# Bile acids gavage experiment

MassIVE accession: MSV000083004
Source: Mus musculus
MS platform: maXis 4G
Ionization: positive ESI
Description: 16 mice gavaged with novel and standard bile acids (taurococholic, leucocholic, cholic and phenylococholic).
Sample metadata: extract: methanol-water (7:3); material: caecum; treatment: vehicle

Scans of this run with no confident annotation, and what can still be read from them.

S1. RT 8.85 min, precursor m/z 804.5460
133.084, 5
146.981, 25
177.118, 6
184.073, 100 <C5H15NO4P+>
185.082, 6 <C9H13O4+>
205.200, 4
213.114, 7
271.155, 4 <C14H23O5+>
311.202, 4 <C21H27O2+>
319.125, 4
341.152, 4 <C17H26O5P+>
385.216, 5
431.262, 4
453.234, 5
461.234, 4
479.332, 6
545.325, 4 <C28H50O8P+>
599.500, 6
600.492, 4
620.462, 5
621.480, 29
622.488, 11 <C40H64NO4+>
623.489, 4
647.481, 5 <C39H68O5P+>
745.476, 22
746.477, 10
749.517, 4
804.553, 26 <C46H79NO8P+ (precursor)>
Result: C46H79NO8P+; most likely C46H78NO8P as [M+H]+. No structure assigned. (p = 0.76)

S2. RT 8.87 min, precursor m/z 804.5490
86.098, 13
133.084, 3
146.982, 100 <C2H5NaO4P+>
164.993, 3
184.072, 32
203.175, 5
313.271, 8
314.276, 2
363.281, 4
382.297, 2
443.305, 4
453.234, 3
465.233, 4
489.236, 4
599.504, 19
600.504, 9
601.506, 3
603.538, 4
621.482, 98
622.487, 47
623.492, 10
625.516, 10
745.474, 72
746.480, 35
747.488, 7
748.568, 3
749.507, 9
804.549, 96 <C44H80NNaO8P+ (precursor)>
Result: C44H80NNaO8P+; most likely C44H80NO8P as [M+Na]+. No structure assigned. (p = 0.81)

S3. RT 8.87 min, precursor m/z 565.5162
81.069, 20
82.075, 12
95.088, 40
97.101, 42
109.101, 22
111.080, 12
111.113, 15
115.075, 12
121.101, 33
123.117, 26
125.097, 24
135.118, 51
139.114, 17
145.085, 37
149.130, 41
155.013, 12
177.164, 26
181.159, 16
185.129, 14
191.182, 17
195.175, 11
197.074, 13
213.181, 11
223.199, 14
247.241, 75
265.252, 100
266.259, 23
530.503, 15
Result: Ion formula probably C36H69O4+. A better scan would help confirm this.

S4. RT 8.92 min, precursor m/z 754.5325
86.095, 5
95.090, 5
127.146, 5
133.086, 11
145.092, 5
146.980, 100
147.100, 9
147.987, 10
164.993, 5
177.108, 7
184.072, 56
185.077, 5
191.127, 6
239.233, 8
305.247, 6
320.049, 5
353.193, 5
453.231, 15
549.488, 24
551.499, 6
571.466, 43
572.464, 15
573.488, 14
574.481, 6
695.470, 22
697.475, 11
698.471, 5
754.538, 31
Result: C42H77NO8P+; most likely C42H76NO8P as [M+H]+. No structure assigned.

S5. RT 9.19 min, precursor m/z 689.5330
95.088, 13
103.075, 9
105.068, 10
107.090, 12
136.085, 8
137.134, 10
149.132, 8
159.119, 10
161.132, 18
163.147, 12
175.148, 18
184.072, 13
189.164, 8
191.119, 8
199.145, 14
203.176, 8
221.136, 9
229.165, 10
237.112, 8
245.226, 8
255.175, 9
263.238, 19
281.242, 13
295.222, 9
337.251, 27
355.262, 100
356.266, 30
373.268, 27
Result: Ion formula probably C42H73O7+.

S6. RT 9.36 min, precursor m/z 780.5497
101.096, 2
133.087, 4
146.981, 18
147.102, 3
184.073, 100
185.075, 7
213.110, 2
575.499, 4
597.487, 13
598.488, 5
721.476, 5 <C39H71NaO8P+ (C3H9N lost)>
722.481, 3
735.502, 3
780.555, 8 <C42H80NNaO8P+ (precursor)>
Result: Ion formula probably C42H80NNaO8P+. Class: Glycerophospholipids. (p = 0.62)

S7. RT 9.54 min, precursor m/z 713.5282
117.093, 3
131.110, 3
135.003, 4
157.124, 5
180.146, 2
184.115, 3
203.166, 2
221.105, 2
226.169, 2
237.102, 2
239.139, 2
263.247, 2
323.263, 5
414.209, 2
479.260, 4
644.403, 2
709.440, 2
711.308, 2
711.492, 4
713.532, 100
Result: Ion formula probably C42H74NaO7+. This ion alone may not settle the call.

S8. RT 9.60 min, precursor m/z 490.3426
91.057, 2
122.067, 2
193.077, 3
249.068, 20 <C13H14O3P+>
305.129, 36
306.135, 4
361.147, 2
361.192, 100 <C21H30O3P+>
362.193, 13
417.204, 4
417.252, 27
418.260, 4
473.312, 3
Result: Ion formula probably C29H49NO3P+. A better scan would help confirm this. (p = 0.77).
Chance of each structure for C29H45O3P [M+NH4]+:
- bis(2,4-ditert-butylphenyl) methyl phosphite, COP(Oc1ccc(C(C)(C)C)cc1C(C)(C)C)Oc1ccc(C(C)(C)C)cc1C(C)(C)C, p=0.29
- CC(C)(C)c1ccc(OP(C)(=O)Oc2ccc(C(C)(C)C)cc2C(C)(C)C)c(C(C)(C)C)c1, p=0.08
- something else, p=0.63

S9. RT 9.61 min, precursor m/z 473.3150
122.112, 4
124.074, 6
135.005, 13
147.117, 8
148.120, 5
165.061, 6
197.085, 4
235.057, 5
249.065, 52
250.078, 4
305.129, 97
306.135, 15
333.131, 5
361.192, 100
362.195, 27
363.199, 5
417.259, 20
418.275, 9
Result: Ion formula probably C29H46O3P+. This ion alone may not settle the call.

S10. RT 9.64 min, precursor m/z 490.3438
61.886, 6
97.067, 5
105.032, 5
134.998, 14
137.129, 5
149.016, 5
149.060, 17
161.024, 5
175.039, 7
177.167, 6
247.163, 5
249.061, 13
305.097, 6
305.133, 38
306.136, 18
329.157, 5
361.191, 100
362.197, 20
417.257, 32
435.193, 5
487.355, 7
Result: Ion formula probably C29H49NO3P+. A better scan would help confirm this.

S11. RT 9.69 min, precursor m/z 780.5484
86.094, 7
89.058, 5
103.077, 6
133.086, 15
145.109, 6
146.981, 100
147.102, 19 <C7H15O3+>
183.098, 7
184.073, 88 <C5H15NO4P+>
189.155, 5
213.104, 6
250.152, 6
251.187, 7 <C12H27O5+>
321.162, 6 <C18H26O3P+>
323.141, 11 <C17H24O4P+>
325.162, 10
479.258, 5 <C26H40O6P+>
575.505, 18 <C37H67O4+>
576.495, 9
597.478, 39
598.478, 23
599.486, 5 <C42H63O2+>
721.396, 5
721.471, 26
722.483, 11
723.482, 7
724.503, 5
780.544, 33
Result: Ion formula probably C44H79NO8P+. (p = 0.86)

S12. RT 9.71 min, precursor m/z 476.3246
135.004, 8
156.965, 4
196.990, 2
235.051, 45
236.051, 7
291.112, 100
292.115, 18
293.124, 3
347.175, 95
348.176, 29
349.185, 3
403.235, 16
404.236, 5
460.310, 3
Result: Ion formula probably C28H47NO3P+. A better scan would help confirm this.

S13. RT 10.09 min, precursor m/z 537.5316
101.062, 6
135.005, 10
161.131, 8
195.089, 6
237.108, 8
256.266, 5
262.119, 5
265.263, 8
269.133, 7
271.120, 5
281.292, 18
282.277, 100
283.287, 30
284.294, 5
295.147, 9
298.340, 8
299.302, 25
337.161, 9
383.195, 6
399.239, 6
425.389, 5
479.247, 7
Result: Composition C34H69N2O2+; not identified further. A better scan would help confirm this.

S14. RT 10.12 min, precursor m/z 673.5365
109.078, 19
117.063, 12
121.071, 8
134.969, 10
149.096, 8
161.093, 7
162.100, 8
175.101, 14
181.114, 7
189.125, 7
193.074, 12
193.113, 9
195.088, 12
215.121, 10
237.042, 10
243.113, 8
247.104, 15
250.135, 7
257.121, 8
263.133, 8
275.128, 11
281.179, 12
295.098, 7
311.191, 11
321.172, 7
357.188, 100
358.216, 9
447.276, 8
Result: Low-mass fragments fit 161.093 C6H13N2O3+.

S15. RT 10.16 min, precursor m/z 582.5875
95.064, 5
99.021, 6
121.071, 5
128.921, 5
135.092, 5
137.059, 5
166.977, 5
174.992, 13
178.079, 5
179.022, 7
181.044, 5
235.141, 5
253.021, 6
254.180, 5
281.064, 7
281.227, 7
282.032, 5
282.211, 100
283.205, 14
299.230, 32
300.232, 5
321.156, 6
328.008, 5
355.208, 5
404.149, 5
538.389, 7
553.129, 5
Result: Ion formula probably C36H76N3O2+. A better scan would help confirm this.

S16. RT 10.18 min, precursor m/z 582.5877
109.105, 9
121.093, 5
123.043, 7
134.963, 6
135.002, 7
149.131, 5
160.952, 6
162.136, 5
176.989, 5
179.070, 5
193.082, 7
207.098, 5
225.090, 4
244.978, 5
253.142, 5
261.163, 5
281.293, 28
282.279, 100 <C18H36NO+>
283.286, 21
299.142, 5
299.302, 46
300.305, 9
311.307, 5 <C19H39N2O+>
363.191, 5
371.284, 5
373.306, 5
537.547, 8
538.538, 6
Result: Tentatively N-[2-(hexadecanoylamino)ethyl]octadecanamide, CCCCCCCCCCCCCCCCCC(=O)NCCNC(=O)CCCCCCCCCCCCCCC or a related isomer (C36H72N2O2, [M+NH4]+). A better scan would help confirm this. (p = 0.58).
Chance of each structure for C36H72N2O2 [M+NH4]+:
- N-[2-(hexadecanoylamino)ethyl]octadecanamide, CCCCCCCCCCCCCCCCCC(=O)NCCNC(=O)CCCCCCCCCCCCCCC, p=0.58
- something else, p=0.42

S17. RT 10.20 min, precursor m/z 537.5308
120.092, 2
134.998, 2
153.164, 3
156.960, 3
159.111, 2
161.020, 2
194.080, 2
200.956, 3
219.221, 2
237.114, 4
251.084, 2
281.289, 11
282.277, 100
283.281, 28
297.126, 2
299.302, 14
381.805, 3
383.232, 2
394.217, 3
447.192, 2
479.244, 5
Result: Ion formula probably C34H69N2O2+. A better scan would help confirm this.

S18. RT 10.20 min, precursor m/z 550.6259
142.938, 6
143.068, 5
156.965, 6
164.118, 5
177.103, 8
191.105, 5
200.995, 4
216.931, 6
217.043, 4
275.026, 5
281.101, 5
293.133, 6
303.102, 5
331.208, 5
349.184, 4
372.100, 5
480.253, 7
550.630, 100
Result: Ion formula probably C38H80N+.

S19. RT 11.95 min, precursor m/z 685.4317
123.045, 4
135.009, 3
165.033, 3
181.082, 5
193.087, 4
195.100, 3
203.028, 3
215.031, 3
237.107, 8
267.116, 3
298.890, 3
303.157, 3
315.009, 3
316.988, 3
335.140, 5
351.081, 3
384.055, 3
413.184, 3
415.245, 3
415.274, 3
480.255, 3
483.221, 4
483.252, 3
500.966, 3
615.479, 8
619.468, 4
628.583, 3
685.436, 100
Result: Ion formula probably C42H63NaO4P+. This ion alone may not settle the call.
